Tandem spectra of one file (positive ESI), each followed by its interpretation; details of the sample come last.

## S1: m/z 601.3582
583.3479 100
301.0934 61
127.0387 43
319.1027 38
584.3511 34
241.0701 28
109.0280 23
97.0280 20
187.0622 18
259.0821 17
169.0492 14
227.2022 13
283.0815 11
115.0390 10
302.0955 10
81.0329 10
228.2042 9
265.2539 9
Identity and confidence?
Losses from the precursor: H2O to 583.3479. Small ions: 127.0387 C6H7O3+, 115.0390 C5H7O3+. Formula candidates: C30H50N4NaO7+, score 0.29. Retention 369 s.

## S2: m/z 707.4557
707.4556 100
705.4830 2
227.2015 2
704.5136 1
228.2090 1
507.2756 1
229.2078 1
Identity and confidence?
Ion formula probably C34H68NaO13+. Retention 365 s.

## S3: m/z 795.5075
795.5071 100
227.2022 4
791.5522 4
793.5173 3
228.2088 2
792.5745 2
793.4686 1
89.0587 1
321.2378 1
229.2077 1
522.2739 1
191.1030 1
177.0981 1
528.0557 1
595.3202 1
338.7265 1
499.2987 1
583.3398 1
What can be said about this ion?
Ion formula probably C38H76NaO15+. This ion alone may not settle the call. Retention 364 s.

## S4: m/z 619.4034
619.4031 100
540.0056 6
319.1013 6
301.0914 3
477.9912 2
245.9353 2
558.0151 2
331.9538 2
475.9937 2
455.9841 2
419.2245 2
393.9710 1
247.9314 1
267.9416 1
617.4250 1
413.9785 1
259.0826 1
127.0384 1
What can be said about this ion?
Ion formula probably C30H60NaO11+. A better scan would help confirm this. Retention 365 s.

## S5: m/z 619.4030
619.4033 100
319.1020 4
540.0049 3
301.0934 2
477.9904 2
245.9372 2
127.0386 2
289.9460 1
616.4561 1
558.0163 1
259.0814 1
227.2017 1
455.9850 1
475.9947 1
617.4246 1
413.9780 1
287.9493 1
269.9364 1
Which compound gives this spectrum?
Ion formula probably C30H60NaO11+. A better scan would help confirm this. Retention 366 s.

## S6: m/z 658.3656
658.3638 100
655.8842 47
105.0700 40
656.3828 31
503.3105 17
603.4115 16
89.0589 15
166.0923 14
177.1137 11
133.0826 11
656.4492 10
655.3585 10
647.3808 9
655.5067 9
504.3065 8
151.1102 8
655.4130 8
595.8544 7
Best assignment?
Small ions: 105.0700 C8H9+, 89.0589 C4H9O2+. Retention 358 s.

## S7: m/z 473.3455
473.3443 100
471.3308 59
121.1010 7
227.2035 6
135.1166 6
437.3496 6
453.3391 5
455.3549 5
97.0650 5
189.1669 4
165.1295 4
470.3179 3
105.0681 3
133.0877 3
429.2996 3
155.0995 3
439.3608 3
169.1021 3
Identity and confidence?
Small ions: 135.1166 C10H15+, 121.1010 C9H13+, 97.0650 C6H9O+. Retention 361 s.

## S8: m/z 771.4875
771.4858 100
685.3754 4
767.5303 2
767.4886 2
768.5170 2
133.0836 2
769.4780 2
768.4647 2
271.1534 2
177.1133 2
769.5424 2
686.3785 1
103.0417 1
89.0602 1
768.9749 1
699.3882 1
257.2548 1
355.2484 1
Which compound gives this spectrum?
Ion formula probably C41H71O13+. A better scan would help confirm this. Retention 371 s.

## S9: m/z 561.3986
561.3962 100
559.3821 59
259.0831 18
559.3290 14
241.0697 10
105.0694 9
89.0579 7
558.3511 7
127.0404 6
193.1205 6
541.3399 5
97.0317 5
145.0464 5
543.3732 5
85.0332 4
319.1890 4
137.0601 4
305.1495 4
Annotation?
C28H58NaO9+; most likely C28H58O9 as [M+Na]+. No structure assigned. Retention 360 s.

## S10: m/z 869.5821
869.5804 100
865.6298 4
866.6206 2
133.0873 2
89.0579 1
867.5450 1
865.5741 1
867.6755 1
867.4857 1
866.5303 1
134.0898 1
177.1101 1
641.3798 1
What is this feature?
Ion formula probably C42H86NaO16+. This ion alone may not settle the call. Retention 374 s.

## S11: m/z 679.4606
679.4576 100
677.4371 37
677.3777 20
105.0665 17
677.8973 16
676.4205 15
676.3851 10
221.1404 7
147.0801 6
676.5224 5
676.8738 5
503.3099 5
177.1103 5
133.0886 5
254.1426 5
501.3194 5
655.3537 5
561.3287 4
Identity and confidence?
Ion formula probably C33H68NaO12+. This ion alone may not settle the call. Retention 358 s.

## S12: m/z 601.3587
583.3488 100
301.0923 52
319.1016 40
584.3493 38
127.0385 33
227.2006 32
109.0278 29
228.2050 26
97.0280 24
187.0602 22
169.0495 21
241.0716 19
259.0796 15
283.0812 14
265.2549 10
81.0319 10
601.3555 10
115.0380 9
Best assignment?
Losses from the precursor: H2O to 583.3488. Small ions: 169.0495 C8H9O4+. Retention 368 s.

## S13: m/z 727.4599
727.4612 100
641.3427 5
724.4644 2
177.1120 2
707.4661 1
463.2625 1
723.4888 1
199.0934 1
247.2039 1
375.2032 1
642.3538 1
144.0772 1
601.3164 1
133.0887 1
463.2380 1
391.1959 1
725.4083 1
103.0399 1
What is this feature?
Ion formula probably C39H67O12+. A better scan would help confirm this. Retention 372 s.

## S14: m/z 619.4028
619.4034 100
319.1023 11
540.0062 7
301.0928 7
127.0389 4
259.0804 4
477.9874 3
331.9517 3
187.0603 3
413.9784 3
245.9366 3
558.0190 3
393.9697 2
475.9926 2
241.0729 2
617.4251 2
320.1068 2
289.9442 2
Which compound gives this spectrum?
C30H60NaO11+; most likely C30H60O11 as [M+Na]+. No structure assigned. Retention 368 s.

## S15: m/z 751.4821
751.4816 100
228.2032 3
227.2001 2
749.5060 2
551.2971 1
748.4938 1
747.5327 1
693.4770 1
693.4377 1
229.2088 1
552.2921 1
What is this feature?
Ion formula probably C36H72NaO14+. A better scan would help confirm this. Retention 364 s.

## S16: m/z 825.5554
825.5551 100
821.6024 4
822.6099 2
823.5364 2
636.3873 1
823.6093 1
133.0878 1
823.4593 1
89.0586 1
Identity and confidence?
Ion formula probably C40H82NaO15+. This ion alone may not settle the call. Retention 374 s.

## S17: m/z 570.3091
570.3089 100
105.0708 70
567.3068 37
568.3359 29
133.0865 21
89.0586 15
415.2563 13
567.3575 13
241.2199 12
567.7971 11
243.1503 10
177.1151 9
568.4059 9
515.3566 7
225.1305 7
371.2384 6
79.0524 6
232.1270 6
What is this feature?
Small ions: 133.0865 C6H13O3+. Retention 359 s.

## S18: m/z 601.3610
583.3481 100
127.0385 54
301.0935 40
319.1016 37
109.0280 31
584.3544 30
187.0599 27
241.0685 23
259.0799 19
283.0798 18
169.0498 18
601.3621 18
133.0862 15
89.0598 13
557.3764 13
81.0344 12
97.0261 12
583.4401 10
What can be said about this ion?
Losses from the precursor: H2O to 583.3481. Small ions: 133.0862 C6H13O3+, 89.0598 C4H9O2+. Retention 371 s.

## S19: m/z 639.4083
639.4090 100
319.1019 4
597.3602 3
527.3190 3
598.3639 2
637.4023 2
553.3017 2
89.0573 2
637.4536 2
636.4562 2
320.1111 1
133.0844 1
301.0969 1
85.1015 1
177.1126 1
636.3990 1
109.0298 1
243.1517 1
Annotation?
Ion formula probably C35H59O10+. A better scan would help confirm this. Retention 373 s.

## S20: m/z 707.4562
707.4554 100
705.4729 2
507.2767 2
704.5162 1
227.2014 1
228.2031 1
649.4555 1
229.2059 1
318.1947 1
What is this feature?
Ion formula probably C34H68NaO13+. Retention 366 s.

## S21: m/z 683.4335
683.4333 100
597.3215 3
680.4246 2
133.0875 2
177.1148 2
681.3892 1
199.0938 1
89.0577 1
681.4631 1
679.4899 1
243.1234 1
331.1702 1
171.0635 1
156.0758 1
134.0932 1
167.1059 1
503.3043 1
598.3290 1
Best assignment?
Ion formula probably C35H64NaO11+. This ion alone may not settle the call. Retention 373 s.

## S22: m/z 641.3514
641.3538 100 C31H54NaO12+ (precursor)
639.4105 23
597.3634 20
527.3222 20 C28H47O9+
227.1999 12 C14H27O2+
297.0959 8 C14H17O7+
598.3625 6
528.3214 5
341.0862 4 C15H17O9+
133.0862 4 C6H13O3+
245.0658 3 C10H13O7+
359.0984 3 C15H19O10+
227.0531 3 C8H12NaO6+
177.1155 2
315.1048 2 C12H20NaO8+
599.3666 2
339.2234 2
435.3146 2
Annotation?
C31H54NaO12+; most likely C31H54O12 as [M+Na]+. No structure assigned. Retention 369 s.

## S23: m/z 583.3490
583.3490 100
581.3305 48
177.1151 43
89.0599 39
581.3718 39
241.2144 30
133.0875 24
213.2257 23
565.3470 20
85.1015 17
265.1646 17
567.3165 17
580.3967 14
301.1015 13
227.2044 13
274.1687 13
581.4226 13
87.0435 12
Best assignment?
Small ions: 89.0599 C4H9O2+, 87.0435 C4H7O2+, 85.1015 C6H13+. Retention 369 s.

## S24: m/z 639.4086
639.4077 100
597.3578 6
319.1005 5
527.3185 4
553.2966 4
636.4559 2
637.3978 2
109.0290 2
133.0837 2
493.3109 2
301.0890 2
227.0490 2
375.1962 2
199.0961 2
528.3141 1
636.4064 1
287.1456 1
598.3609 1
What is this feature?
[M+Na]+ of C33H60O10; a weak lead is Nonoxynol-9, CCCCCCCCCc1ccc(OCCOCCOCCOCCOCCOCCOCCOCCOCCO)cc1 or something close to it. Retention 373 s.

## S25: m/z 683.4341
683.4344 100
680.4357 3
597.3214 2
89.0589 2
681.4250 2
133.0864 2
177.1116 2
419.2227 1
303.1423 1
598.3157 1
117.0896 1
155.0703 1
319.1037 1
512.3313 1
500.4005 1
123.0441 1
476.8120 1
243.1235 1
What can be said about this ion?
Ion formula probably C37H63O11+. A better scan would help confirm this. Retention 372 s.
